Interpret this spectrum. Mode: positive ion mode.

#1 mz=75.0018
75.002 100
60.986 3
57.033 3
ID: Best ion formula, uncertain: CH3N2S+. Another ion of the same compound would help confirm this. Confidence 0.89. Observed at 1098 s.

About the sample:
Species: Mus musculus
Mass spectrometer: 6545 Q-TOF LC/MS
Study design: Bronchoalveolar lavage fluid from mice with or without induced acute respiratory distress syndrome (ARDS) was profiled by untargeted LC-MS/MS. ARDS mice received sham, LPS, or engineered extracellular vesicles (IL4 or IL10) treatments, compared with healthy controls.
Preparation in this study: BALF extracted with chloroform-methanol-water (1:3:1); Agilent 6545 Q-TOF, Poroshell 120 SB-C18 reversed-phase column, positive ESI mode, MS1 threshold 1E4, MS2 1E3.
Material: bronchoalveolar lavage fluid
Health: ARDS
Extract: chloroform-methanol-water (1:3:1)
Latitude and longitude as deposited: 40.00 N, 83.02 W
Treatment: ARDS, LPS
Project: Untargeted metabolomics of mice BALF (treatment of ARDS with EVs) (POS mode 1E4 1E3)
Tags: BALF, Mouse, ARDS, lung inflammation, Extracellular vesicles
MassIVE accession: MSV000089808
